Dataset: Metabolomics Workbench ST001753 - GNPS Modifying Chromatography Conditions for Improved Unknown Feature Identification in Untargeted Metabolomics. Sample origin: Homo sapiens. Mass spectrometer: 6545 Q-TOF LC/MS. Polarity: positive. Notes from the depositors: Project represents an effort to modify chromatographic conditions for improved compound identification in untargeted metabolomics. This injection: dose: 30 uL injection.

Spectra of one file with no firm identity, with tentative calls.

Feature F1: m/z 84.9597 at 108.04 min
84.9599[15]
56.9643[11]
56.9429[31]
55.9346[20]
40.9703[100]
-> Likely inorganic or metal-containing ion. Estimated probability 0.80.

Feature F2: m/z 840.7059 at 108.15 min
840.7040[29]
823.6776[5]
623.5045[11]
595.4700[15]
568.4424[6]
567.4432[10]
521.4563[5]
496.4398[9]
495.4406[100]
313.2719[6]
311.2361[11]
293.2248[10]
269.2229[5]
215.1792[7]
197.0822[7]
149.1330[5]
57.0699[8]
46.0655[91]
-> Tentative composition C53H94NO6+. Estimated probability 0.81.
Peak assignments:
57.0699 C4H9+
149.1330 C11H17+
215.1792 C16H23+
293.2248 C22H29+
311.2361 C22H31O+
313.2719 C19H37O3+
495.4406 C31H59O4+
521.4563 C33H61O4+
595.4700 C39H63O4+
623.5045 C41H67O4+
823.6776 C53H91O6+ (loss of NH3)
840.7040 C53H94NO6+ precursor

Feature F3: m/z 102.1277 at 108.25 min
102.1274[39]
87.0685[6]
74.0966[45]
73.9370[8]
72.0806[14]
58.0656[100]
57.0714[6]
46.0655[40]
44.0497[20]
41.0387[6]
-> Likely Triethylamine, CCN(CC)CC (C6H15N, [M+H]+). Likely class: Organonitrogen compounds. Estimated probability 0.80.
Candidates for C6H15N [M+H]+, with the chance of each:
Triethylamine, CCN(CC)CC 80%
other 20%
Peak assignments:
41.0387 C3H5+ (loss of C3H11N)
44.0497 C2H6N+ (loss of C4H10)
46.0655 C2H8N+ (loss of C4H8)
58.0656 C3H8N+ (loss of C3H8)
72.0806 C4H10N+ (loss of C2H6)
74.0966 C4H12N+ (loss of C2H4)
102.1274 C6H16N+ precursor

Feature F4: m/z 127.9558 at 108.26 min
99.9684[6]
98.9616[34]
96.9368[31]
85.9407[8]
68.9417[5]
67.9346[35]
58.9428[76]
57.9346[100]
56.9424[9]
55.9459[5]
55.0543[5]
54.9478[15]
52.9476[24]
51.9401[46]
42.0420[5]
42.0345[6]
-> Likely inorganic or metal-containing ion. Estimated probability 0.80.

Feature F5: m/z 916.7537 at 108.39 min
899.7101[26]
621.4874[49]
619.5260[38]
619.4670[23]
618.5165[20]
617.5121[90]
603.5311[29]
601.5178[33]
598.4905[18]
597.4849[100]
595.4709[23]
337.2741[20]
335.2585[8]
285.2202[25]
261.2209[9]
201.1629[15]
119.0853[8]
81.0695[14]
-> Fragments with one fitting formula: 119.0853 C9H11+, 81.0695 C6H9+.

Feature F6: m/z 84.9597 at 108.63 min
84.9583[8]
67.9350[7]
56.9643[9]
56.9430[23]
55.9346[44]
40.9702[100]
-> Likely inorganic or metal-containing ion. Estimated probability 0.80.

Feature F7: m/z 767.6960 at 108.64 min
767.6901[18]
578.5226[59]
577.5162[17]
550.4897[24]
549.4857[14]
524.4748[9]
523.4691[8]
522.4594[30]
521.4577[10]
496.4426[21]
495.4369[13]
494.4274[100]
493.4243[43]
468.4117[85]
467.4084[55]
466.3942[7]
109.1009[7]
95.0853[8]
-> Fragments with one fitting formula: 109.1009 C8H13+, 95.0853 C7H11+.

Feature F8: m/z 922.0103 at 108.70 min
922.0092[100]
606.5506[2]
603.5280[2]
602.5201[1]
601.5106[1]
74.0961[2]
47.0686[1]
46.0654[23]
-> Fragments with one fitting formula: 74.0961 C4H12N+, 46.0654 C2H8N+.

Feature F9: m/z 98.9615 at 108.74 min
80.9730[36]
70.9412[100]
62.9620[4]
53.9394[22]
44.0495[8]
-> Likely inorganic or metal-containing ion. Estimated probability 0.80.

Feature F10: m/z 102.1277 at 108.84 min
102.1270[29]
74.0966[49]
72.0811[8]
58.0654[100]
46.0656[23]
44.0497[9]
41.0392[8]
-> Likely Triethylamine, CCN(CC)CC (C6H15N, [M+H]+). Likely class: Organonitrogen compounds. Estimated probability 0.80.
Candidates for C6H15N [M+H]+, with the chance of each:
Triethylamine, CCN(CC)CC 80%
other 20%
Peak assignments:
41.0392 C3H5+ (loss of C3H11N)
44.0497 C2H6N+ (loss of C4H10)
46.0656 C2H8N+ (loss of C4H8)
58.0654 C3H8N+ (loss of C3H8)
72.0811 C4H10N+ (loss of C2H6)
74.0966 C4H12N+ (loss of C2H4)
102.1270 C6H16N+ precursor

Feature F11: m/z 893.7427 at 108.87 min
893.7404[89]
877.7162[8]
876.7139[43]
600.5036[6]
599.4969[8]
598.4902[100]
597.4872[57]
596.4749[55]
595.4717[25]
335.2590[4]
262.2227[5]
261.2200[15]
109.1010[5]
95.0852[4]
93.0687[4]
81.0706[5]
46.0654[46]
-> Neutral losses: NH3 to 876.7139. Fragments with one fitting formula: 46.0654 C2H8N+.

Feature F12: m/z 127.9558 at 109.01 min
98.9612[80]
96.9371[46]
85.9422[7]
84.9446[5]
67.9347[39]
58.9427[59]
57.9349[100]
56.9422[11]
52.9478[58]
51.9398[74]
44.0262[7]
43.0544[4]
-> Likely inorganic or metal-containing ion. Estimated probability 0.80.

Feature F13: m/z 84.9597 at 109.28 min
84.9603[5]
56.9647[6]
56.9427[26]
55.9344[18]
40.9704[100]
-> Likely inorganic or metal-containing ion. Estimated probability 0.80.

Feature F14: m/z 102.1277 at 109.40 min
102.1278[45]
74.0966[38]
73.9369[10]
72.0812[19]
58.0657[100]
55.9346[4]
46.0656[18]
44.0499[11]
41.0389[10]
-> Likely Triethylamine, CCN(CC)CC (C6H15N, [M+H]+). Likely class: Organonitrogen compounds. Estimated probability 0.80.
Candidates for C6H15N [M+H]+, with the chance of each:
Triethylamine, CCN(CC)CC 80%
other 20%
Peak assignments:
41.0389 C3H5+ (loss of C3H11N)
44.0499 C2H6N+ (loss of C4H10)
46.0656 C2H8N+ (loss of C4H8)
58.0657 C3H8N+ (loss of C3H8)
72.0812 C4H10N+ (loss of C2H6)
74.0966 C4H12N+ (loss of C2H4)
102.1278 C6H16N+ precursor

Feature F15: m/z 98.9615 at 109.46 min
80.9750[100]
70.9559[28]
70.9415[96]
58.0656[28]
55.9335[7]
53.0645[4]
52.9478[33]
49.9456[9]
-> Likely inorganic or metal-containing ion. Estimated probability 0.80.

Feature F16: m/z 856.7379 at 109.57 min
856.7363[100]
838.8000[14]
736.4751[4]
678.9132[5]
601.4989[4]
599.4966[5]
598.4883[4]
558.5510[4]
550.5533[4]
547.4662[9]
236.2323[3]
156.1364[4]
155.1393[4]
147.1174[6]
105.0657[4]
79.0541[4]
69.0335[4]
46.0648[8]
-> Tentative composition C54H98NO6+.

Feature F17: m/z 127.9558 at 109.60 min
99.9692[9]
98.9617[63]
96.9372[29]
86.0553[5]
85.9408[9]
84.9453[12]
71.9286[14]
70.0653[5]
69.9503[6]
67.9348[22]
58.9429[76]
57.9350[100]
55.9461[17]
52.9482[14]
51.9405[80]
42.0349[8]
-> Likely inorganic or metal-containing ion. Estimated probability 0.80.

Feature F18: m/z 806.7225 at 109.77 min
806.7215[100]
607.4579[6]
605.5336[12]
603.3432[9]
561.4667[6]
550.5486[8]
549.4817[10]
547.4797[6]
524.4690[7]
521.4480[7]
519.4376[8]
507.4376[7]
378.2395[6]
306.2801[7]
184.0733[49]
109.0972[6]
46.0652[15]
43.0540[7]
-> Fragments with one fitting formula: 46.0652 C2H8N+, 43.0540 C3H7+.

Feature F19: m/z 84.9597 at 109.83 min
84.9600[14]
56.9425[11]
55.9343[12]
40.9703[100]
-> Likely inorganic or metal-containing ion. Estimated probability 0.80.

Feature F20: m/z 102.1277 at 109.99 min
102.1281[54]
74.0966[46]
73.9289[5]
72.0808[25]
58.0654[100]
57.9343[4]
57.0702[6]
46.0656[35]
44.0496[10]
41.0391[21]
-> Likely Triethylamine, CCN(CC)CC (C6H15N, [M+H]+). Likely class: Organonitrogen compounds. Estimated probability 0.80.
Candidates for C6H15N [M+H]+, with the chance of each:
Triethylamine, CCN(CC)CC 80%
other 20%
Peak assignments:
41.0391 C3H5+ (loss of C3H11N)
44.0496 C2H6N+ (loss of C4H10)
46.0656 C2H8N+ (loss of C4H8)
57.0702 C4H9+ (loss of C2H7N)
58.0654 C3H8N+ (loss of C3H8)
72.0808 C4H10N+ (loss of C2H6)
74.0966 C4H12N+ (loss of C2H4)
102.1281 C6H16N+ precursor

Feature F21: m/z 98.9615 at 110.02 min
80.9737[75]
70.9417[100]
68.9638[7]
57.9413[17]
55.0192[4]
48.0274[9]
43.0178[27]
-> Likely inorganic or metal-containing ion. Estimated probability 0.80.

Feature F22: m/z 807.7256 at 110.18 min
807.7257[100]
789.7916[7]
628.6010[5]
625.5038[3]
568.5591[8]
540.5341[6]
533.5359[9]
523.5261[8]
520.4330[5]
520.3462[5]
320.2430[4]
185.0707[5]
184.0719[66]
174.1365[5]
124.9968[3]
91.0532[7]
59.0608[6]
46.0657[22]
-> Fragments with one fitting formula: 59.0608 C2H7N2+, 46.0657 C2H8N+.

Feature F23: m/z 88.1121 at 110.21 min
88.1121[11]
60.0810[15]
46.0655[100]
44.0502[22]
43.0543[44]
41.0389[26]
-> C5H14N+; most likely C5H13N as [M+H]+. No structure assigned. Likely class: Organonitrogen compounds. Estimated probability 0.89.
Candidates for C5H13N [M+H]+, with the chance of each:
N-ethylpropan-1-amine, CCCNCC 16%
N,N-dimethylpropan-1-amine, CCCN(C)C 8%
N-ethylpropan-2-amine, CCNC(C)C 4%
methanidyl-methyl-propan-2-ylazanium, [CH2-][NH+](C)C(C)C 3%
other 69%
Peak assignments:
41.0389 C3H5+ (loss of C2H9N)
43.0543 C3H7+ (loss of C2H7N)
44.0502 C2H6N+ (loss of C3H8)
46.0655 C2H8N+ (loss of C3H6)
60.0810 C3H10N+ (loss of C2H4)
88.1121 C5H14N+ precursor

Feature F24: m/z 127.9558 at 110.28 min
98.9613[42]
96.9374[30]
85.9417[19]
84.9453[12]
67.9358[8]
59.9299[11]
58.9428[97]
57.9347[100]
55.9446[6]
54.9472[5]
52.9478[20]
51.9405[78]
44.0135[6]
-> Likely inorganic or metal-containing ion. Estimated probability 0.80.

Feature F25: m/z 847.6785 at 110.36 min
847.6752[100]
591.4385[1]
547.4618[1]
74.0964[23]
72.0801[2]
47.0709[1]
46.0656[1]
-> Fragments with one fitting formula: 74.0964 C4H12N+, 72.0801 C4H10N+.
